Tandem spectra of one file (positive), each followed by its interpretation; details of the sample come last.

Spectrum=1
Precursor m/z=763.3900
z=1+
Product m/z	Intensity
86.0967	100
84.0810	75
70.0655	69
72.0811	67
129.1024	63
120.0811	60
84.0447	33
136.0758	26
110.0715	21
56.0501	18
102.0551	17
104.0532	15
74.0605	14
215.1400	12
Low-mass fragments fit 136.0758 C8H10NO+, 120.0811 C8H10N+, 110.0715 C5H8N3+, 102.0551 C4H8NO2+, 86.0967 C5H12N+, 84.0810 C5H10N+, 84.0447 C4H6NO+, 74.0605 C3H8NO+, 72.0811 C4H10N+, 70.0655 C4H8N+, 56.0501 C3H6N+. Elutes at 4.1 min.

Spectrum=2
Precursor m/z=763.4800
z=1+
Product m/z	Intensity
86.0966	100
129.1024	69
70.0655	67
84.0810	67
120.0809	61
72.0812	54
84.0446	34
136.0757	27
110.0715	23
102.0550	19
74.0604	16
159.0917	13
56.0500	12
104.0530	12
Low-mass fragments fit 159.0917 C10H11N2+, 136.0757 C8H10NO+, 120.0809 C8H10N+, 110.0715 C5H8N3+, 102.0550 C4H8NO2+, 86.0966 C5H12N+, 84.0810 C5H10N+, 84.0446 C4H6NO+, 74.0604 C3H8NO+, 72.0812 C4H10N+, 70.0655 C4H8N+, 56.0500 C3H6N+. Elutes at 4.1 min.

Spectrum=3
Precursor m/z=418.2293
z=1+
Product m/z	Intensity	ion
86.0966	100	C5H12N+
72.0811	37	C4H10N+
70.0655	22	C4H8N+
185.1651	22	C10H21N2O+
129.1023	21
84.0809	12	C5H10N+
74.0604	12	C3H8NO+
175.1195	12	C6H15N4O2+
110.0712	11	C5H8N3+
60.0449	11	C2H6NO+
84.0445	10	C4H6NO+
216.0988	10	C8H14N3O4+
201.1237	10	C9H17N2O3+
173.1292	8	C8H17N2O2+
Tentative composition C17H32N5O7+. Another ion of the same compound would help confirm this. Confidence 0.84. Elutes at 0.8 min.

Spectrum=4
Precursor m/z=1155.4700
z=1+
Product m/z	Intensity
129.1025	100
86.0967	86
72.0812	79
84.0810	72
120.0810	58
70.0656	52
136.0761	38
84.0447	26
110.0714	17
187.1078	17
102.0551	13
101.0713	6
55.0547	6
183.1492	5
Low-mass fragments fit 136.0761 C8H10NO+, 120.0810 C8H10N+, 110.0714 C5H8N3+, 102.0551 C4H8NO2+, 101.0713 C4H9N2O+, 86.0967 C5H12N+, 84.0810 C5H10N+, 84.0447 C4H6NO+, 72.0812 C4H10N+, 70.0656 C4H8N+, 55.0547 C4H7+. Elutes at 4.5 min.

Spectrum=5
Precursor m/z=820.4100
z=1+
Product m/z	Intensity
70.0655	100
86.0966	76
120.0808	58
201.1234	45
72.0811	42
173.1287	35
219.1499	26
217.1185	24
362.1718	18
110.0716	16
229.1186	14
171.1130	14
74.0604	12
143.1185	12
Low-mass fragments fit 173.1287 C8H17N2O2+, 171.1130 C8H15N2O2+, 143.1185 C7H15N2O+, 120.0808 C8H10N+, 110.0716 C5H8N3+, 86.0966 C5H12N+, 74.0604 C3H8NO+, 72.0811 C4H10N+, 70.0655 C4H8N+. Elutes at 3.0 min.

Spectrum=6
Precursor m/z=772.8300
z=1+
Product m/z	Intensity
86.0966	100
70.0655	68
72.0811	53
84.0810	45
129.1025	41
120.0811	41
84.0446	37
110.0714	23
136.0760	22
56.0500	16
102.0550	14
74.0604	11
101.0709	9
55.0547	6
Low-mass fragments fit 136.0760 C8H10NO+, 120.0811 C8H10N+, 110.0714 C5H8N3+, 102.0550 C4H8NO2+, 101.0709 C4H9N2O+, 86.0966 C5H12N+, 84.0810 C5H10N+, 84.0446 C4H6NO+, 74.0604 C3H8NO+, 72.0811 C4H10N+, 70.0655 C4H8N+, 56.0500 C3H6N+, 55.0547 C4H7+. Elutes at 4.5 min.

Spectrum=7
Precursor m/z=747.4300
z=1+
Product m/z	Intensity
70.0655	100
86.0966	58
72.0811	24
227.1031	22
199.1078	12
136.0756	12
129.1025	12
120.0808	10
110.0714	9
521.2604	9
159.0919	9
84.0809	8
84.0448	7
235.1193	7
Low-mass fragments fit 159.0919 C10H11N2+, 120.0808 C8H10N+, 110.0714 C5H8N3+, 86.0966 C5H12N+, 84.0809 C5H10N+, 84.0448 C4H6NO+, 72.0811 C4H10N+, 70.0655 C4H8N+. Elutes at 3.5 min.

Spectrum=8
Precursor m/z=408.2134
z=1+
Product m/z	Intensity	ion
120.0810	100	C8H10N+
86.0966	99	C5H12N+
233.1653	50	C14H21N2O+
295.1289	19	C14H19N2O5+
261.1604	14	C15H21N2O2+
110.0715	13	C5H8N3+
148.0607	12	C5H10NO4+
72.0812	6	C4H10N+
84.0810	5	C5H10N+
129.1023	5
70.0655	5	C4H8N+
121.0843	4
310.1736	4
130.0501	4	C5H8NO3+
C20H30N3O6+; most likely C20H29N3O6 as [M+H]+. No structure assigned. Likely class: Polypeptides. Confidence 0.99. Elutes at 2.2 min.
Chance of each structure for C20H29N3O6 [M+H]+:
  0.28 Leu-Phe-Glu, CC(C)CC(N)C(=O)NC(Cc1ccccc1)C(=O)NC(CCC(=O)O)C(=O)O
  0.17 Ile-Phe-Glu, CCC(C)C(N)C(=O)NC(Cc1ccccc1)C(=O)NC(CCC(=O)O)C(=O)O
  0.55 other

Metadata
Organism: Mus musculus
Instrument: Q Exactive
Extract: methanol-water (1:1)
Method: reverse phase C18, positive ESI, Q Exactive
Project: ABX 3D Mouse Plates 1-16
Repository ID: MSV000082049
